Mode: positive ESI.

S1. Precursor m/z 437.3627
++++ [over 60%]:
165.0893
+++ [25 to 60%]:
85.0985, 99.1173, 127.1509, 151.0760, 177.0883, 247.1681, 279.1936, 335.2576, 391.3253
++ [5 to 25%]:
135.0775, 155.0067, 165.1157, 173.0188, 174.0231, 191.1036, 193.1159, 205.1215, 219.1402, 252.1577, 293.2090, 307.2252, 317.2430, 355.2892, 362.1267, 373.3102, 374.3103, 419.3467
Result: Tentative composition C27H49O4+. Some main peaks are unassigned, so the spectrum may be mixed. Retention time: 12.5 min.

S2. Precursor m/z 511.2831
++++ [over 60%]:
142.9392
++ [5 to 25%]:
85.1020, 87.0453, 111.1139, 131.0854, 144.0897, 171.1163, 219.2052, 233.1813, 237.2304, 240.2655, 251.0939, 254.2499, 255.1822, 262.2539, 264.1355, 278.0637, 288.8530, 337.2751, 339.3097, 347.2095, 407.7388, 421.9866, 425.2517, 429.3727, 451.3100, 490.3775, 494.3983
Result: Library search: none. No formula scored well. Low-mass fragments fit 171.1163 C13H15+, 131.0854 C10H11+. Retention time: 12.4 min.

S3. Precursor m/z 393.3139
++++ [over 60%]:
393.3141 [C28H41O+ precursor]
++ [5 to 25%]:
81.0696 [C6H9+], 268.1808 [C19H24O+•], 269.1902 [C19H25O+]
+ [up to 5%]:
123.1162 [C9H15+], 125.1309 [C9H17+], 131.0840 [C10H11+], 133.0958, 135.1158 [C10H15+], 140.0404, 141.0651, 165.0715, 173.0945 [C12H13O+], 173.1396, 181.1892, 187.1554, 191.1070, 209.1304 [C16H17+], 211.0773, 215.1395, 223.1536, 241.1309, 253.1541, 255.8114, 256.9593, 270.1877, 293.2205, 391.2989
Result: Tentative composition C28H41O+. Confidence 0.73. Retention time: 12.3 min.
Candidates, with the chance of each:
  Ergosterol peroxide, CC(C)C(C)C=CC(C)C1CCC2C1(C)CCC1C23C=CC2(CC(O)CCC12C)OO3 as [M+H-2H2O]+, p=0.09
  Ergosta-4,6,8(14),22-tetraen-3-one, CC(C)C(C)C=CC(C)C1CCC2=C3C=CC4=CC(=O)CCC4(C)C3CCC21C as [M+H]+, p=0.05
  other, p=0.86

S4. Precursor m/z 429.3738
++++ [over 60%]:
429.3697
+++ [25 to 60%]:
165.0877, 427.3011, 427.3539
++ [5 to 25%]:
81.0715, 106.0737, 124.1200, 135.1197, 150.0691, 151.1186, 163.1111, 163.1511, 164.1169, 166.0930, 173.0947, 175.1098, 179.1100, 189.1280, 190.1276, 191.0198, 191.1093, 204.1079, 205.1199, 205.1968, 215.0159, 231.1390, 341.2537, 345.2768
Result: Ion formula C29H49O2+; adduct and structure open. This scan alone may not settle the call. Retention time: 12.4 min.

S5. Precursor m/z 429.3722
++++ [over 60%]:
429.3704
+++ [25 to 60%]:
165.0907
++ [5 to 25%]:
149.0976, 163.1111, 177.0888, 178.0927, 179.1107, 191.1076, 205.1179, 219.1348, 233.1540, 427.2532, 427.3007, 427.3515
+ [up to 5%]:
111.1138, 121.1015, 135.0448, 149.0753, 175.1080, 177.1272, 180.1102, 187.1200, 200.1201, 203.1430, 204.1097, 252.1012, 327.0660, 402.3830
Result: Ion formula C29H49O2+; adduct and structure open. This scan alone may not settle the call. Retention time: 12.5 min.

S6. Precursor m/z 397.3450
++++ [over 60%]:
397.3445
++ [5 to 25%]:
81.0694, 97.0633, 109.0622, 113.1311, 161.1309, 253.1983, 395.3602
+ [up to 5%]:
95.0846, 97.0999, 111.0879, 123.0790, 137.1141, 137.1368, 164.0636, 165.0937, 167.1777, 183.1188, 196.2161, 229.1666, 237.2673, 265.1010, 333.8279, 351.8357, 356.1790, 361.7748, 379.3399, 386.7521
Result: Tentative composition C28H45O+. Retention time: 12.4 min.

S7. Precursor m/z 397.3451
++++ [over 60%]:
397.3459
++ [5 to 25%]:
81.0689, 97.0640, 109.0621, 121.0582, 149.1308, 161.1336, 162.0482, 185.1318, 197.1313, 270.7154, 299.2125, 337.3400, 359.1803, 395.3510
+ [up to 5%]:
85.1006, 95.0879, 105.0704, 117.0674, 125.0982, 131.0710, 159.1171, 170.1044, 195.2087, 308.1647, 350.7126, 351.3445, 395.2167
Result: Tentative composition C28H45O+. This scan alone may not settle the call. Retention time: 12.5 min.

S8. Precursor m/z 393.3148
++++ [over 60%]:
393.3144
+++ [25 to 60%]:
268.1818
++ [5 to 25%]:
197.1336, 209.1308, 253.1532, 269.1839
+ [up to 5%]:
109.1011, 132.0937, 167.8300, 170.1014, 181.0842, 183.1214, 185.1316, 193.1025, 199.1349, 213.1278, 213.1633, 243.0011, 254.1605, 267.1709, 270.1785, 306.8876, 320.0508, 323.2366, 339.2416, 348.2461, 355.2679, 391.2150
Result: Tentative composition C28H41O+. This scan alone may not settle the call. Retention time: 12.3 min.

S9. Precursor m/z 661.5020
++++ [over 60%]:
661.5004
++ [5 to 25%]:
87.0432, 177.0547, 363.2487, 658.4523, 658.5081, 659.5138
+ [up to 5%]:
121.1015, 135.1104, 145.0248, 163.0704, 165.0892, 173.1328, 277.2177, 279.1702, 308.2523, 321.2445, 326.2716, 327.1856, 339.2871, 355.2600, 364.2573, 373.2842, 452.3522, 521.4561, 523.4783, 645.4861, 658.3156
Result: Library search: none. No formula scored well. Low-mass fragments fit 121.1015 C9H13+, 87.0432 C4H7O2+. Retention time: 12.4 min.

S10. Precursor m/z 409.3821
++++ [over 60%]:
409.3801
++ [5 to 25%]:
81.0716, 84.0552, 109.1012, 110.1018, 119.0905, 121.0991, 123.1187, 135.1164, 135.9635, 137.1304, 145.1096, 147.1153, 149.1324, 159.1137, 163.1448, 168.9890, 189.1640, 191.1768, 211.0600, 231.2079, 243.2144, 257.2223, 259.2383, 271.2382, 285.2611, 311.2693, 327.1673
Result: Tentative composition C30H49+. This scan alone may not settle the call. Retention time: 12.5 min.

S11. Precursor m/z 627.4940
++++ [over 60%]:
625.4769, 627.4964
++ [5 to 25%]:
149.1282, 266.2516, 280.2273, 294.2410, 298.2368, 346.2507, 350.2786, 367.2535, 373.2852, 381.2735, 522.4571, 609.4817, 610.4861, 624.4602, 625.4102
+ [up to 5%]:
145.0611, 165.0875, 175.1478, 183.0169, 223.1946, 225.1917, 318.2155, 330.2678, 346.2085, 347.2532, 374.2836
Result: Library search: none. No formula scored well. Precursor loses H2O to 609.4817. Retention time: 12.4 min.

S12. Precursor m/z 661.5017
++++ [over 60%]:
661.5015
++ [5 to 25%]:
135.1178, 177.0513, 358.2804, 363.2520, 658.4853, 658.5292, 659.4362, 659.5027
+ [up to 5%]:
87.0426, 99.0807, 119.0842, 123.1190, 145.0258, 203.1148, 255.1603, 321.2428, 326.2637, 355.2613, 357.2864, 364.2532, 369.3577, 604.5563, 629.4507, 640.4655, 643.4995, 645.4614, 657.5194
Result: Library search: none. No formula scored well. Low-mass fragments fit 119.0842 C9H11+, 99.0807 C6H11O+, 87.0426 C4H7O2+. Retention time: 12.3 min.

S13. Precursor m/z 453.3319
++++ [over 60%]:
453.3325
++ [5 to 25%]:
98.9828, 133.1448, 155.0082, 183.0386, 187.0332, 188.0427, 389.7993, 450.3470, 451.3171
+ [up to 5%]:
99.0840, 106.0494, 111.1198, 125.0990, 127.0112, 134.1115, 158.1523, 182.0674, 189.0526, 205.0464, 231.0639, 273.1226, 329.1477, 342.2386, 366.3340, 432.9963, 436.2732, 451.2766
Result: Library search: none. No formula scored well. Low-mass fragments fit 133.1448 C5H17N4+, 106.0494 C3H8NO3+. Retention time: 12.4 min.

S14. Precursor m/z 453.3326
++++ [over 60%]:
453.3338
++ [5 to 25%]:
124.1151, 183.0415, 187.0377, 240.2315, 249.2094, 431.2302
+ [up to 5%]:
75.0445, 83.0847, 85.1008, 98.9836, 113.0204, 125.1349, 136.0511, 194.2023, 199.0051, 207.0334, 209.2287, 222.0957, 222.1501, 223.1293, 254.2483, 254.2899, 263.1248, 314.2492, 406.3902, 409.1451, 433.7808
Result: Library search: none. No formula scored well. Low-mass fragments fit 85.1008 C6H13+, 83.0847 C6H11+, 75.0445 C3H7O2+. Retention time: 12.4 min.

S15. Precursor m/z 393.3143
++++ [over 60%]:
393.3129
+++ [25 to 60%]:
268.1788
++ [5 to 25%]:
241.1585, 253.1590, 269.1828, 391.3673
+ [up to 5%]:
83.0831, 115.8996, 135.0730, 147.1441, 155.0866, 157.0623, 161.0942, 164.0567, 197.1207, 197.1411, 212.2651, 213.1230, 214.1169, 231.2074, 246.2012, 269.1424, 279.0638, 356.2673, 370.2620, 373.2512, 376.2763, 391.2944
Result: Tentative composition C28H41O+. This scan alone may not settle the call. Retention time: 12.3 min.

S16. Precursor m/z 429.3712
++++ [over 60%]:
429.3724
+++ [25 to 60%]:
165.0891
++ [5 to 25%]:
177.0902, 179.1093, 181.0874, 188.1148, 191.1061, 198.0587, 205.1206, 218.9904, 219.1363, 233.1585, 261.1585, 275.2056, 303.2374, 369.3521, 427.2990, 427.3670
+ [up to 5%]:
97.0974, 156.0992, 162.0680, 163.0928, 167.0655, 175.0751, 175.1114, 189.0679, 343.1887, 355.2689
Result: Ion formula C29H49O2+; adduct and structure open. Retention time: 12.4 min.

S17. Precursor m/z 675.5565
++++ [over 60%]:
357.2780 [C24H37O2+]
+++ [25 to 60%]:
358.2809
++ [5 to 25%]:
135.1131, 261.1865, 283.2635 [C18H35O2+], 339.2662 [C24H35O+], 375.2908
+ [up to 5%]:
149.1341, 161.1309 [C12H17+], 215.1818, 673.4692, 673.5051
Result: Likely formula C42H74O6 ([M+H]+, ion C42H75O6+). This scan alone may not settle the call. Confidence 0.74. Retention time: 12.2 min.
Candidates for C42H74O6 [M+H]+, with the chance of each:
  CCCCCCC(O)CCCCCCCCCCC(=O)OC1CCC2(C)C(CCC3C2CC(O)C2(C)C(C(C)CCC(=O)O)CCC32)C1 (in silico), p=0.06
  CCCCCCC(O)CCCCCCCCCCC(=O)OC1CCC2(C)C(C1)CC(O)C1C2CCC2(C)C(C(C)CCC(=O)O)CCC12 (in silico), p=0.04
  other, p=0.90

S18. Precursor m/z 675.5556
++++ [over 60%]:
357.2773 [C24H37O2+]
++ [5 to 25%]:
283.2618 [C18H35O2+], 339.2661 [C24H35O+], 358.2816, 375.2885 [C24H39O3+]
+ [up to 5%]:
247.1694 [C16H23O2+]
Result: Likely formula C42H74O6 ([M+H]+, ion C42H75O6+). Class: Steroids and steroid derivatives. Confidence 0.89. Retention time: 12.3 min.
Candidates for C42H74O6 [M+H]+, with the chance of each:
  CCCCCCC(O)CCCCCCCCCCC(=O)OC1CCC2(C)C(CCC3C2CC(O)C2(C)C(C(C)CCC(=O)O)CCC32)C1 (in silico), p=0.08
  CCCCCCC(O)CCCCCCCCCCC(=O)OC1CCC2(C)C(C1)CC(O)C1C2CCC2(C)C(C(C)CCC(=O)O)CCC12 (in silico), p=0.06
  other, p=0.86

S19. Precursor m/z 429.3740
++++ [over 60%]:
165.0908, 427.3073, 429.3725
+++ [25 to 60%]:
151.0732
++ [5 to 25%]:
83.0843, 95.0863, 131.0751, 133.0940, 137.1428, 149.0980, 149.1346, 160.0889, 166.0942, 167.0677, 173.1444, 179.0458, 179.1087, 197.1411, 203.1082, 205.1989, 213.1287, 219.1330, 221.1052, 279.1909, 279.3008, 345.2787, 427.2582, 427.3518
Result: Tentative composition C29H49O2+. This scan alone may not settle the call. Some main peaks are unassigned, so the spectrum may be mixed. Retention time: 12.4 min.

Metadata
Organism or sample type: Mus musculus
Acquired on: Bruker impact HD (Q-TOF)
Preparation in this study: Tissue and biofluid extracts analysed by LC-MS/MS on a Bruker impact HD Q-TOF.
Material: feces
Treatment: poly(I:C) (maternal immune stimulation)
Time: embryonic day 17.5
Title: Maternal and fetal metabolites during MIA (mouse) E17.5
